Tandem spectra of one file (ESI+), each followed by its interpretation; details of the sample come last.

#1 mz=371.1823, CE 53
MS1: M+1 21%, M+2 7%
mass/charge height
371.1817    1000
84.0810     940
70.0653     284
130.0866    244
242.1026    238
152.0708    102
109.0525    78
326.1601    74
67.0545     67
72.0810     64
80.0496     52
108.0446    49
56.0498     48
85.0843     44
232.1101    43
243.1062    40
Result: Formula candidates: C17H27N2O7+, score 0.56. If C17H27N2O7+: main product ions: 326.1601 C16H24NO6+, 242.1026 C11H16NO5+, 152.0708 C8H10NO2+, 130.0866 C6H12NO2+, 108.0446 C6H6NO+, 84.0810 C5H10N+, 80.0496 C5H6N+, 72.0810 C4H10N+, 70.0653 C4H8N+, 67.0545 C5H7+, 56.0498 C3H6N+. Observed at 958 s.

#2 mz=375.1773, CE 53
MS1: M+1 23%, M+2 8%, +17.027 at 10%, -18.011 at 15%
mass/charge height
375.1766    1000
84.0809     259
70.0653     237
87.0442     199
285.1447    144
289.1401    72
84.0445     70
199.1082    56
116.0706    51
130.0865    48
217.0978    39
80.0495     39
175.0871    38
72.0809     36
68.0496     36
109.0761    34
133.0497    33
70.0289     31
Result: Low-mass fragments fit 133.0497 C5H9O4+, 130.0865 C6H12NO2+, 116.0706 C5H10NO2+, 109.0761 C6H9N2+, 87.0442 C4H7O2+, 84.0809 C5H10N+, 84.0445 C4H6NO+, 80.0495 C5H6N+, 72.0809 C4H10N+, 70.0653 C4H8N+, 70.0289 C3H4NO+, 68.0496 C4H6N+. Commonly read as 84.0809 (lysine or pipecolate immonium), 84.0445 (glutamate or glutamine fragment), 70.0653 (proline immonium), though other structures fit. Formula candidates: C16H27N2O8+, score 0.44. Observed at 958 s.

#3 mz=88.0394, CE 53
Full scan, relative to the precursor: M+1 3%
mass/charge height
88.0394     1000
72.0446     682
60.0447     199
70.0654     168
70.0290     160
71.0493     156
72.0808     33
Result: Tentative composition C3H6NO2+. May be an in-source fragment. Observed at 960 s.

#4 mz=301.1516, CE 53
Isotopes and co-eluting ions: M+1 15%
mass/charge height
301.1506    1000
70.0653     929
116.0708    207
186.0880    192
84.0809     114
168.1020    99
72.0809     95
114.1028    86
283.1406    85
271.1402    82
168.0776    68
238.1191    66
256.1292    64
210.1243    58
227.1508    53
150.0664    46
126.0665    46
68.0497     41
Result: Ion C12H21N4O5+, likely [M+H]+ of C12H20N4O5; structure open. Observed at 961 s.
Peak formulas, by exact mass: 68.0497 C4H6N+ | 70.0653 C4H8N+ | 72.0809 C4H10N+ | 84.0809 C5H10N+ | 114.1028 C5H12N3+ | 116.0708 C5H10NO2+ | 126.0665 C5H8N3O+ | 150.0664 C7H8N3O+ | 168.0776 C7H10N3O2+ | 168.1020 C9H14NO2+ | 186.0880 C7H12N3O3+ | 210.1243 C10H16N3O2+ | 227.1508 C10H19N4O2+ | 238.1191 C11H16N3O3+ | 256.1292 C11H18N3O4+ | 271.1402 C11H19N4O4+ | 283.1406 C12H19N4O4+ | 301.1506 precursor

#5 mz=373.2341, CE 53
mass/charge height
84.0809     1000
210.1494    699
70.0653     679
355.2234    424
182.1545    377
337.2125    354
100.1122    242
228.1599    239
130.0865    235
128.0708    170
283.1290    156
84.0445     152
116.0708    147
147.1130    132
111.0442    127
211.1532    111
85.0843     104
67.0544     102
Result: Ion C18H33N2O6+, likely [M+H]+ of C18H32N2O6; structure open. The spectrum may be mixed. Observed at 962 s.
Peak formulas, by exact mass: 67.0544 C5H7+ | 70.0653 C4H8N+ | 84.0445 C4H6NO+ | 84.0809 C5H10N+ | 100.1122 C6H14N+ | 111.0442 C6H7O2+ | 116.0708 C5H10NO2+ | 128.0708 C6H10NO2+ | 130.0865 C6H12NO2+ | 147.1130 C6H15N2O2+ | 182.1545 C11H20NO+ | 210.1494 C12H20NO2+ | 228.1599 C12H22NO3+ | 337.2125 C18H29N2O4+ | 355.2234 C18H31N2O5+
Chance of each structure for C18H32N2O6 [M+H]+: O=C(O)CCCCC(=O)NCCCCCCNC(=O)CCCCC(=O)O 26% | not listed 74%

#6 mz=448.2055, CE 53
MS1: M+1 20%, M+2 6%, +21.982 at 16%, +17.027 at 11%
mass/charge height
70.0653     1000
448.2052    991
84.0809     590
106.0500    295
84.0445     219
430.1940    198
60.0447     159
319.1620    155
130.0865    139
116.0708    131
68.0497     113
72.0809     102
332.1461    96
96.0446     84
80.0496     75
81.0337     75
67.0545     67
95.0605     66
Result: Precursor loses H2O to 430.1940, C5H7NO3 to 319.1620. Low-mass fragments fit 130.0865 C6H12NO2+, 116.0708 C5H10NO2+, 106.0500 C3H8NO3+, 96.0446 C5H6NO+, 95.0605 C5H7N2+, 84.0809 C5H10N+, 84.0445 C4H6NO+, 81.0337 C5H5O+, 80.0496 C5H6N+, 72.0809 C4H10N+, 70.0653 C4H8N+, 68.0497 C4H6N+, 67.0545 C5H7+, 60.0447 C2H6NO+. Commonly read as 84.0809 (lysine or pipecolate immonium), 84.0445 (glutamate or glutamine fragment), 70.0653 (proline immonium), though other structures fit. Formula candidates: C17H30N5O9+, score 0.29. Observed at 962 s.

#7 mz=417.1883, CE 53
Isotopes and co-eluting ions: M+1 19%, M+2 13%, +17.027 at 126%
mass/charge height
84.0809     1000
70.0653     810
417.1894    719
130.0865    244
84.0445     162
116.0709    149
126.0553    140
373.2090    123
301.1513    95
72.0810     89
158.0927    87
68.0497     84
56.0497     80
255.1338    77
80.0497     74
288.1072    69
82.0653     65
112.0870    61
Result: Formula candidates: C19H25N6O5+, score 0.53. Top candidate: [M+H]+ of C19H24N6O5. If C19H25N6O5+: main product ions: 301.1513 C12H21N4O5+, 255.1338 C12H19N2O4+, 158.0927 C6H12N3O2+, 130.0865 C6H12NO2+, 126.0553 C6H8NO2+, 116.0709 C5H10NO2+, 112.0870 C5H10N3+, 84.0809 C5H10N+, 84.0445 C4H6NO+, 82.0653 C5H8N+, 80.0497 C5H6N+, 72.0810 C4H10N+, 70.0653 C4H8N+, 68.0497 C4H6N+, 56.0497 C3H6N+. Observed at 962 s.

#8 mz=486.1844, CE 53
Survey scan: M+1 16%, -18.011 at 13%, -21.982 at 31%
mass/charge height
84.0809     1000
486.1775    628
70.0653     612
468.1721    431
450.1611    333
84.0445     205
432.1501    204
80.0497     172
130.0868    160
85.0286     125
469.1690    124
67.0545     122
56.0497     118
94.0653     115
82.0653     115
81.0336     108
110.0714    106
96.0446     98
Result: Low-mass fragments fit 130.0868 C6H12NO2+, 110.0714 C5H8N3+, 96.0446 C5H6NO+, 94.0653 C6H8N+, 85.0286 C4H5O2+, 84.0809 C5H10N+, 84.0445 C4H6NO+, 82.0653 C5H8N+, 81.0336 C5H5O+, 80.0497 C5H6N+, 70.0653 C4H8N+, 67.0545 C5H7+, 56.0497 C3H6N+. Commonly read as 84.0809 (lysine or pipecolate immonium), 84.0445 (glutamate or glutamine fragment), 70.0653 (proline immonium), though other structures fit. Observed at 962 s.

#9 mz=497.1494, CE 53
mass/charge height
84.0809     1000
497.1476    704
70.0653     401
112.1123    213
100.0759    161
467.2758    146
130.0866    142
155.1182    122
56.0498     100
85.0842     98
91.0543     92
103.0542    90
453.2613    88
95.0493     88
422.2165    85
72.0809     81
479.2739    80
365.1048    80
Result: Low-mass fragments fit 155.1182 C8H15N2O+, 130.0866 C6H12NO2+, 112.1123 C7H14N+, 103.0542 C8H7+, 100.0759 C5H10NO+, 95.0493 C6H7O+, 91.0543 C7H7+, 84.0809 C5H10N+, 72.0809 C4H10N+, 70.0653 C4H8N+, 56.0498 C3H6N+. Commonly read as 84.0809 (lysine or pipecolate immonium), 70.0653 (proline immonium), though other structures fit. Formula candidates: C18H26N4NaO11+, score 0.26. The spectrum may be mixed. Observed at 962 s.

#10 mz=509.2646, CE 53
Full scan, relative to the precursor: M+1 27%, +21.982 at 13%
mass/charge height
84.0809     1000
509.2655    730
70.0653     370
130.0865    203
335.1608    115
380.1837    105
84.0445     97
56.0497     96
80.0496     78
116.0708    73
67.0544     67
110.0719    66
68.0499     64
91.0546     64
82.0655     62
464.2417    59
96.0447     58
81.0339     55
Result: Low-mass fragments fit 130.0865 C6H12NO2+, 116.0708 C5H10NO2+, 110.0719 C5H8N3+, 96.0447 C5H6NO+, 91.0546 C7H7+, 84.0809 C5H10N+, 84.0445 C4H6NO+, 82.0655 C5H8N+, 81.0339 C5H5O+, 80.0496 C5H6N+, 70.0653 C4H8N+, 68.0499 C4H6N+, 67.0544 C5H7+, 56.0497 C3H6N+. Commonly read as 84.0809 (lysine or pipecolate immonium), 70.0653 (proline immonium), though other structures fit. Observed at 963 s.

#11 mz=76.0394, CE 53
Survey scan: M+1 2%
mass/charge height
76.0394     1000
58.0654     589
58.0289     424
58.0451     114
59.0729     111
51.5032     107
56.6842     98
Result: Ion formula C2H6NO2+; adduct and structure open. Observed at 963 s.

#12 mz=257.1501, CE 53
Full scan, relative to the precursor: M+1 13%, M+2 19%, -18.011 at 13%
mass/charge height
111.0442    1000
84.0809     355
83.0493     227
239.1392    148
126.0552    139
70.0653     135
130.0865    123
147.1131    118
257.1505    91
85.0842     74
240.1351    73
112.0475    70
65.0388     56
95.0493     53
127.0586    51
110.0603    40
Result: Tentatively NC(CCCCNCc1ccc(CO)o1)C(=O)O or a related isomer (C12H20N2O4, [M+H]+). Likely class: Carboxylic acids and derivatives. Observed at 965 s.
Peak formulas, by exact mass: 65.0388 C5H5+ | 70.0653 C4H8N+ | 83.0493 C5H7O+ | 84.0809 C5H10N+ | 95.0493 C6H7O+ | 110.0603 C6H8NO+ | 111.0442 C6H7O2+ | 126.0552 C6H8NO2+ | 130.0865 C6H12NO2+ | 147.1131 C6H15N2O2+ | 239.1392 C12H19N2O3+ | 257.1505 precursor
Chance of each structure for C12H20N2O4 [M+H]+: NC(CCCCNCc1ccc(CO)o1)C(=O)O 33% | NCCCCC(NCc1ccc(CO)o1)C(=O)O 32% | not listed 35%

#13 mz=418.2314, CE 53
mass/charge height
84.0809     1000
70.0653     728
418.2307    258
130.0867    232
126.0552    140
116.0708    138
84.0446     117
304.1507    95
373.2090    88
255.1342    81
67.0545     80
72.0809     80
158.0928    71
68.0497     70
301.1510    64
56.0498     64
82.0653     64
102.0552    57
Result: Low-mass fragments fit 158.0928 C6H12N3O2+, 130.0867 C6H12NO2+, 126.0552 C6H8NO2+, 116.0708 C5H10NO2+, 102.0552 C4H8NO2+, 84.0809 C5H10N+, 84.0446 C4H6NO+, 82.0653 C5H8N+, 72.0809 C4H10N+, 70.0653 C4H8N+, 68.0497 C4H6N+, 67.0545 C5H7+, 56.0498 C3H6N+. Commonly read as 84.0809 (lysine or pipecolate immonium), 70.0653 (proline immonium), though other structures fit. The spectrum may be mixed. Observed at 966 s.

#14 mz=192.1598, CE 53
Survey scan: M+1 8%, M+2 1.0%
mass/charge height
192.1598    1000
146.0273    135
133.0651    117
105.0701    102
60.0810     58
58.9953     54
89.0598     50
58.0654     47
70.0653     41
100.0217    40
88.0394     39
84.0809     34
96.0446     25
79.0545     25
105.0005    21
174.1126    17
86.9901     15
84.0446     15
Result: Tentative composition C9H22NO3+. The call may need more than this one scan. Observed at 968 s.
Peak formulas, by exact mass: 58.0654 C3H8N+ | 60.0810 C3H10N+ | 70.0653 C4H8N+ | 79.0545 C6H7+ | 84.0446 C4H6NO+ | 84.0809 C5H10N+ | 88.0394 C3H6NO2+ | 89.0598 C4H9O2+ | 105.0701 C8H9+ | 192.1598 precursor
Chance of each structure for C9H22NO3 [M]+: 2-[2-(2-hydroxyethoxy)ethoxy]ethyl-trimethylazanium, C[N+](C)(C)CCOCCOCCO 49% | not listed 51%

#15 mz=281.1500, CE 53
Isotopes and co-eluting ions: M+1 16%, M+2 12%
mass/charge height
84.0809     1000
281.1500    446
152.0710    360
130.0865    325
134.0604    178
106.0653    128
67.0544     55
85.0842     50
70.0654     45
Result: Tentative composition C14H21N2O4+. Likely class: Carboxylic acids and derivatives. Observed at 969 s.
Peak formulas, by exact mass: 67.0544 C5H7+ | 70.0654 C4H8N+ | 84.0809 C5H10N+ | 106.0653 C7H8N+ | 130.0865 C6H12NO2+ | 134.0604 C8H8NO+ | 152.0710 C8H10NO2+ | 281.1500 precursor

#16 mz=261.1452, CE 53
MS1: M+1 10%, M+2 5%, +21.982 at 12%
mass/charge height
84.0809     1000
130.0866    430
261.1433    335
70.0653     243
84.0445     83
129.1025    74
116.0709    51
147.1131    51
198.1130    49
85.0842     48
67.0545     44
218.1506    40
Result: Ion C11H21N2O5+, likely [M+H]+ of C11H20N2O5; structure open. Likely class: Carboxylic acids and derivatives. Observed at 969 s.
Peak formulas, by exact mass: 67.0545 C5H7+ | 70.0653 C4H8N+ | 84.0445 C4H6NO+ | 84.0809 C5H10N+ | 116.0709 C5H10NO2+ | 129.1025 C6H13N2O+ | 130.0866 C6H12NO2+ | 147.1131 C6H15N2O2+ | 198.1130 C10H16NO3+ | 261.1433 precursor
Chance of each structure for C11H20N2O5 [M+H]+: 6-amino-2-(4-carboxybutanoylamino)hexanoic acid, NCCCCC(NC(=O)CCCC(=O)O)C(=O)O 38% | 2-amino-6-(4-carboxybutanoylamino)hexanoic acid, NC(CCCCNC(=O)CCCC(=O)O)C(=O)O 4% | not listed 58%

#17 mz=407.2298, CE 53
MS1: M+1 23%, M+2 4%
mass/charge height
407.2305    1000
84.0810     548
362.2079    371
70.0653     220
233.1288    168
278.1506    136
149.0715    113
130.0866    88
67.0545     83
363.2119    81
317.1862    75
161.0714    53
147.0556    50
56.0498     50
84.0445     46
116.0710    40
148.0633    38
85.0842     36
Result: Precursor loses CH3NO to 362.2079. Formula candidates: C20H31N4O5+, score 0.69. Top candidate: [M+H]+ of C20H30N4O5. If C20H31N4O5+: fragments: 362.2079 C19H28N3O4+, 317.1862 C18H25N2O3+, 278.1506 C14H20N3O3+, 233.1288 C13H17N2O2+, 161.0714 C9H9N2O+, 149.0715 C8H9N2O+, 147.0556 C8H7N2O+, 130.0866 C6H12NO2+, 116.0710 C5H10NO2+, 84.0810 C5H10N+, 84.0445 C4H6NO+, 70.0653 C4H8N+, 67.0545 C5H7+, 56.0498 C3H6N+. Observed at 970 s.

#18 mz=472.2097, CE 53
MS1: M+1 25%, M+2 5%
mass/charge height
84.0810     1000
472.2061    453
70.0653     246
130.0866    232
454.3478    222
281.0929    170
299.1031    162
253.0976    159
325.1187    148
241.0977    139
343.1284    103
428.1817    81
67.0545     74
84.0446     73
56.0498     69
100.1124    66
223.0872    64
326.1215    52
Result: Low-mass fragments fit 130.0866 C6H12NO2+, 100.1124 C6H14N+, 84.0810 C5H10N+, 84.0446 C4H6NO+, 70.0653 C4H8N+, 67.0545 C5H7+, 56.0498 C3H6N+. Commonly read as 84.0810 (lysine or pipecolate immonium), 70.0653 (proline immonium), though other structures fit. Observed at 970 s.

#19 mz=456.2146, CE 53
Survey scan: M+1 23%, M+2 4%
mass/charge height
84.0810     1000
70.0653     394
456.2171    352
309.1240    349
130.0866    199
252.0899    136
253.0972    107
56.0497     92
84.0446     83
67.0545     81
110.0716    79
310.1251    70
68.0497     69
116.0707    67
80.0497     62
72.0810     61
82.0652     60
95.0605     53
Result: Low-mass fragments fit 130.0866 C6H12NO2+, 116.0707 C5H10NO2+, 110.0716 C5H8N3+, 95.0605 C5H7N2+, 84.0810 C5H10N+, 84.0446 C4H6NO+, 82.0652 C5H8N+, 80.0497 C5H6N+, 72.0810 C4H10N+, 70.0653 C4H8N+, 68.0497 C4H6N+, 67.0545 C5H7+, 56.0497 C3H6N+. Commonly read as 84.0810 (lysine or pipecolate immonium), 70.0653 (proline immonium), though other structures fit. Formula candidates: C24H30N3O6+, score 0.12. Observed at 970 s.

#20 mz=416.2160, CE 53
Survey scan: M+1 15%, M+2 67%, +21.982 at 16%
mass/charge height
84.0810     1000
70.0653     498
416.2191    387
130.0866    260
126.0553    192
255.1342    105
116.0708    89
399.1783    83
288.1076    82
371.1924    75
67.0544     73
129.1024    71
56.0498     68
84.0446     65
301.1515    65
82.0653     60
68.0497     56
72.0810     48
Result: Low-mass fragments fit 130.0866 C6H12NO2+, 129.1024 C6H13N2O+, 126.0553 C6H8NO2+, 116.0708 C5H10NO2+, 84.0810 C5H10N+, 84.0446 C4H6NO+, 82.0653 C5H8N+, 70.0653 C4H8N+, 68.0497 C4H6N+, 67.0544 C5H7+, 56.0498 C3H6N+. Commonly read as 84.0810 (lysine or pipecolate immonium), 70.0653 (proline immonium), though other structures fit. Formula candidates: C17H30N5O7+, score 0.12. Observed at 971 s.

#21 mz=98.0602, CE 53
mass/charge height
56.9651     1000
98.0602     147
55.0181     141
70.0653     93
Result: Ion formula C5H8NO+; adduct and structure open. May be an in-source fragment. Much of the strong signal is not assigned to this ion. The spectrum may be mixed. Observed at 972 s.

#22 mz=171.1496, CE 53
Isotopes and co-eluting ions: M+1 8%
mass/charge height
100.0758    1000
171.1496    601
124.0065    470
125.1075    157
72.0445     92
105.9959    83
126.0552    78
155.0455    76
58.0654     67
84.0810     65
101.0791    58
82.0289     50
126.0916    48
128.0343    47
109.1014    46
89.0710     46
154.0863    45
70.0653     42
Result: Tentative composition C9H19N2O+. Observed at 972 s.
Peak formulas, by exact mass: 58.0654 C3H8N+ | 70.0653 C4H8N+ | 72.0445 C3H6NO+ | 82.0289 C4H4NO+ | 84.0810 C5H10N+ | 89.0710 C3H9N2O+ | 100.0758 C5H10NO+ | 109.1014 C8H13+ | 125.1075 C7H13N2+ | 126.0916 C7H12NO+ | 171.1496 precursor

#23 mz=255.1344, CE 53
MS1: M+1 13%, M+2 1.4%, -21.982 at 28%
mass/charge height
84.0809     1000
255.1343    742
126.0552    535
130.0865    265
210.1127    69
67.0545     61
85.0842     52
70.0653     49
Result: Ion C12H19N2O4+, likely [M+H]+ of C12H18N2O4; structure open. Likely class: Carboxylic acids and derivatives. Observed at 973 s.
Peak formulas, by exact mass: 67.0545 C5H7+ | 70.0653 C4H8N+ | 84.0809 C5H10N+ | 126.0552 C6H8NO2+ | 130.0865 C6H12NO2+ | 210.1127 C11H16NO3+ | 255.1343 precursor
Chance of each structure: NC(CCCC[n+]1cc(O)cc(CO)c1)C(=O)O as [M]+ 12% | Pyridosine, Cc1cc(=O)c(O)cn1CCCCC(N)C(=O)O as [M+H]+ 10% | Cc1c(O)c(=O)ccn1CCCCC(N)C(=O)O as [M+H]+ 4% | not listed 74%

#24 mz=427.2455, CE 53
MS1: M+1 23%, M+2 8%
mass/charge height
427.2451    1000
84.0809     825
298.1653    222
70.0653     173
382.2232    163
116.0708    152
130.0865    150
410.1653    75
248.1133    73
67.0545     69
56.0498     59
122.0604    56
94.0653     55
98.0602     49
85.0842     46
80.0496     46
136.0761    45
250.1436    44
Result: Precursor loses CH3NO to 382.2232. Low-mass fragments fit 136.0761 C8H10NO+, 130.0865 C6H12NO2+, 122.0604 C7H8NO+, 116.0708 C5H10NO2+, 98.0602 C5H8NO+, 94.0653 C6H8N+, 84.0809 C5H10N+, 80.0496 C5H6N+, 70.0653 C4H8N+, 67.0545 C5H7+, 56.0498 C3H6N+. Commonly read as 84.0809 (lysine or pipecolate immonium), 70.0653 (proline immonium), though other structures fit. Formula candidates: C22H39N2O2S2+, score 0.34; C21H35N2O7+, score 0.21. Observed at 974 s.

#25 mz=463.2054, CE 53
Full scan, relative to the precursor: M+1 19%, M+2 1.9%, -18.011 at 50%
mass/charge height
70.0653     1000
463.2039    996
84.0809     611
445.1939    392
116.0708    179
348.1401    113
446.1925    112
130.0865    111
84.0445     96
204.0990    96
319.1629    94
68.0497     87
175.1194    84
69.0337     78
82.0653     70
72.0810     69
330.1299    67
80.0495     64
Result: Precursor loses H2O to 445.1939. Low-mass fragments fit 130.0865 C6H12NO2+, 116.0708 C5H10NO2+, 84.0809 C5H10N+, 84.0445 C4H6NO+, 82.0653 C5H8N+, 80.0495 C5H6N+, 72.0810 C4H10N+, 70.0653 C4H8N+, 69.0337 C4H5O+, 68.0497 C4H6N+. Commonly read as 84.0809 (lysine or pipecolate immonium), 70.0653 (proline immonium), though other structures fit. Formula candidates: C18H31N4O10+, score 0.24. Observed at 974 s.

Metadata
Organism listed for the study: Mus musculus
Instrument: Thermo Q Exactive Orbitrap
This injection: chromatography: HILIC; Merck SeQuant ZIC-pHILIC (150 x 2.1mm,5um); material: Feces
Data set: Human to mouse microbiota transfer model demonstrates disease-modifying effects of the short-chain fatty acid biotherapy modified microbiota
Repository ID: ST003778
